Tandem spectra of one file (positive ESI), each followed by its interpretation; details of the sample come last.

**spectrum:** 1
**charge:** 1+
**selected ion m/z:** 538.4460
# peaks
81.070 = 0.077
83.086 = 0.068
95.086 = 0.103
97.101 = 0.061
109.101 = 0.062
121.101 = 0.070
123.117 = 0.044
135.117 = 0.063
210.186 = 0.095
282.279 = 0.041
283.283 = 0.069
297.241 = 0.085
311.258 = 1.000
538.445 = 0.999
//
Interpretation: Tentative composition C32H60NO5+. tR 12.2 min.
Fragment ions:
81.070 C6H9+
83.086 C6H11+
95.086 C7H11+
97.101 C7H13+
109.101 C8H13+
123.117 C9H15+
135.117 C10H15+
210.186 C13H24NO+
282.279 C18H36NO+
311.258 C19H35O3+
538.445 C32H60NO5+ (precursor)

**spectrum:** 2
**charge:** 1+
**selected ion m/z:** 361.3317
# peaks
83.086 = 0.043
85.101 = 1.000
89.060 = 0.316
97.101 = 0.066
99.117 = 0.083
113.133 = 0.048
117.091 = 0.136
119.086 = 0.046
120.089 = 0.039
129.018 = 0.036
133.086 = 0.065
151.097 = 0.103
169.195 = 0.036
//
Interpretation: [M+H]+ of C21H44O4; a weak lead is 2-[2-(2-pentadecoxyethoxy)ethoxy]ethanol, CCCCCCCCCCCCCCCOCCOCCOCCO or something close to it. Class: Organooxygen compounds. tR 11.6 min.
Possible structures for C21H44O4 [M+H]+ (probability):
2-[2-(2-pentadecoxyethoxy)ethoxy]ethanol, CCCCCCCCCCCCCCCOCCOCCOCCO (34%)
2-[2-[2-(3,7,11-trimethyldodecoxy)ethoxy]ethoxy]ethanol, CC(C)CCCC(C)CCCC(C)CCOCCOCCOCCO (4%)
something else (62%)
Fragment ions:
83.086 C6H11+
85.101 C6H13+
97.101 C7H13+
99.117 C7H15+
113.133 C8H17+
117.091 C6H13O2+
119.086 C9H11+
151.097 C6H15O4+

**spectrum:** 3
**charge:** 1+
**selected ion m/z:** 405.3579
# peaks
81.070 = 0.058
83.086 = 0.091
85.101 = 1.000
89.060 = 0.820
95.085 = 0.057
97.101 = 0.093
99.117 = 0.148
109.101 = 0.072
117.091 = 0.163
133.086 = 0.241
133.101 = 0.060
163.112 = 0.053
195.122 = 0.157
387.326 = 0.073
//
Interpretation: [M+H]+ of C23H48O5; a weak lead is 2-[2-[2-(2-pentadecoxyethoxy)ethoxy]ethoxy]ethanol, CCCCCCCCCCCCCCCOCCOCCOCCOCCO or something close to it. tR 11.6 min.
Possible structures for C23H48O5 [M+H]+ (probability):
2-[2-[2-(2-pentadecoxyethoxy)ethoxy]ethoxy]ethanol, CCCCCCCCCCCCCCCOCCOCCOCCOCCO (64%)
something else (36%)
Fragment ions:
81.070 C6H9+
83.086 C6H11+
85.101 C6H13+
95.085 C7H11+
97.101 C7H13+
99.117 C7H15+
109.101 C8H13+
117.091 C6H13O2+
163.112 C11H15O+
195.122 C8H19O5+

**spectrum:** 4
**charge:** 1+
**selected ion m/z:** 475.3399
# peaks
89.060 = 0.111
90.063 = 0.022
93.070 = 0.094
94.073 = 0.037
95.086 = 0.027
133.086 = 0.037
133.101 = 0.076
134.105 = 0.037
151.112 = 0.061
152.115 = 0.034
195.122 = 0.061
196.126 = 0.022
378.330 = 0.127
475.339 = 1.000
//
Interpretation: Ion formula C27H48NaO5+; adduct and structure open. This ion alone may not settle the call. tR 11.8 min.
Fragment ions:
93.070 C7H9+
95.086 C7H11+
151.112 C10H15O+
195.122 C8H19O5+
475.339 C27H48NaO5+ (precursor)

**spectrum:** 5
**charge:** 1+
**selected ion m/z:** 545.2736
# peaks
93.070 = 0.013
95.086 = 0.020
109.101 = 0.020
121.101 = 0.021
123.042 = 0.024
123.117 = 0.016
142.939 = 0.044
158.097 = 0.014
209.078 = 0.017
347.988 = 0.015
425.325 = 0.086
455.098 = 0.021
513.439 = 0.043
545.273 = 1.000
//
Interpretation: Low-mass fragments fit 158.097 C11H12N+, 123.117 C9H15+, 109.101 C8H13+, 95.086 C7H11+, 93.070 C7H9+. Formula: undetermined. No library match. tR 12.0 min.

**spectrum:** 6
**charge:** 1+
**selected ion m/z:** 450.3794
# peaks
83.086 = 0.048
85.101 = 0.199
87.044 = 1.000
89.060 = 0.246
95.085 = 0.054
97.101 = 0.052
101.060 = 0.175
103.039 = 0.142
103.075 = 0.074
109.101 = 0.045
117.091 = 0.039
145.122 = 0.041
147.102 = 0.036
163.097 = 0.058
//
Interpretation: Tentative composition C24H52NO6+. tR 11.7 min.
Fragment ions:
83.086 C6H11+
85.101 C6H13+
87.044 C4H7O2+
95.085 C7H11+
97.101 C7H13+
101.060 C5H9O2+
103.039 C4H7O3+
103.075 C5H11O2+
109.101 C8H13+
145.122 C8H17O2+
163.097 C7H15O4+

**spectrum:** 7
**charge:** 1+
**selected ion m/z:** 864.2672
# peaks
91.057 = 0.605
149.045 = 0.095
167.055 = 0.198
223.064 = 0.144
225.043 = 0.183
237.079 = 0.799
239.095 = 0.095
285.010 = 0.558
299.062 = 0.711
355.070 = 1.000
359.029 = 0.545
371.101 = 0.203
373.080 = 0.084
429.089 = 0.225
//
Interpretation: Reads as siloxane background ion. tR 12.7 min.

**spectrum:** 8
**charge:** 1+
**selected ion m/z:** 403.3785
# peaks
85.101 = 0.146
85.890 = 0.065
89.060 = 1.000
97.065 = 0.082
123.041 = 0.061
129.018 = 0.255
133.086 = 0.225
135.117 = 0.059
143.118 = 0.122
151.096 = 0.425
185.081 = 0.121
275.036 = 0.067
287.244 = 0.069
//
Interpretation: [M+H]+ of C24H50O4; a weak lead is 2-[2-(2-octadecoxyethoxy)ethoxy]ethanol, CCCCCCCCCCCCCCCCCCOCCOCCOCCO or something close to it. tR 12.8 min.
Possible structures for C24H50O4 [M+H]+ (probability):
2-[2-(2-octadecoxyethoxy)ethoxy]ethanol, CCCCCCCCCCCCCCCCCCOCCOCCOCCO (55%)
CC(C)CCCCCCCCCCCCCCCOCCOCCOCCO (in silico) (4%)
something else (41%)
Fragment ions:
85.101 C6H13+
97.065 C6H9O+
135.117 C10H15+
151.096 C6H15O4+

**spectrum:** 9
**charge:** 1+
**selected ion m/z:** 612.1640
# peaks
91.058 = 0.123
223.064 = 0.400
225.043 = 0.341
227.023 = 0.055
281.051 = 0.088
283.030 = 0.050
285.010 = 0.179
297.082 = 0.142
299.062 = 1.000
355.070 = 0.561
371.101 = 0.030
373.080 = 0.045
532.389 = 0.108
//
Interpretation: Reads as siloxane background ion. tR 12.5 min.

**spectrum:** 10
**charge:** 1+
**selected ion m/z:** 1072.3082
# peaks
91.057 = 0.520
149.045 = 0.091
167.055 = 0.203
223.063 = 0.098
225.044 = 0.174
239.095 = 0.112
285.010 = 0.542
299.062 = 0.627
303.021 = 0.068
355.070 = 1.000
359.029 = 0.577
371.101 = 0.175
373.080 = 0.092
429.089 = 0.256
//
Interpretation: Reads as siloxane background ion. tR 12.8 min.

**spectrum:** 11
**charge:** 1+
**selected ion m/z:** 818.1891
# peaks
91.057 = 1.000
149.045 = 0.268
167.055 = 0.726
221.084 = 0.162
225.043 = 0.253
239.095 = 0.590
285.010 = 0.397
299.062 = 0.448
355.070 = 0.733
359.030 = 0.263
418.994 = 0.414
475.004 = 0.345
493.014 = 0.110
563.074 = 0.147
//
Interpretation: Reads as siloxane background ion. tR 13.0 min.

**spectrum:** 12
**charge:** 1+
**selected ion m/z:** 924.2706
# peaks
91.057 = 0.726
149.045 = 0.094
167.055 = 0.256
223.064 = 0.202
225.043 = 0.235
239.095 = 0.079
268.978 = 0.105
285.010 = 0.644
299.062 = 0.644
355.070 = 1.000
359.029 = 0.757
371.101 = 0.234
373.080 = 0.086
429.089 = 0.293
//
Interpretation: Reads as siloxane background ion. tR 13.1 min.

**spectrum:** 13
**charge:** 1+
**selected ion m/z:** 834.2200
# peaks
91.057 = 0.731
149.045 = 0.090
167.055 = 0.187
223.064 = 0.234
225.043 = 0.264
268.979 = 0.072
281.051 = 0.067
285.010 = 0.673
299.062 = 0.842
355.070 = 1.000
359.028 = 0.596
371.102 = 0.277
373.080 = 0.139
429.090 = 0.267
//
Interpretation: Reads as siloxane background ion. tR 12.6 min.

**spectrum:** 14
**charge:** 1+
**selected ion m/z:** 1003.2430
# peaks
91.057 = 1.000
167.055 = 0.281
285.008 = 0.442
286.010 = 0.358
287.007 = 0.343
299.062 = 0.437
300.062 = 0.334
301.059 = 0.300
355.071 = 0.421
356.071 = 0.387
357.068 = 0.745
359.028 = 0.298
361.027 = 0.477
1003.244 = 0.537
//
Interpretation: Formula: undetermined. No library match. tR 12.3 min.

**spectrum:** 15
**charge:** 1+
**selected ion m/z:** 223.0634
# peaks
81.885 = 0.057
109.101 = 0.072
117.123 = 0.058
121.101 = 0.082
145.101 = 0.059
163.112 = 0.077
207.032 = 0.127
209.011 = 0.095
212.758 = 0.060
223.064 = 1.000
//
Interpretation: Reads as siloxane background ion. This scan alone may not settle the call. tR 11.5 min.

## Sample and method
Source given for the study: environmental samples
MS platform: Q Exactive
Preparation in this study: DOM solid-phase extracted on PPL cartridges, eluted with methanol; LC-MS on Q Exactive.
Run details: extract: PPL solid-phase extraction, methanol; setting: water depth 2 m; material: seawater dissolved organic matter (PPL extract)
Title: DOM - Patagonia Fjord
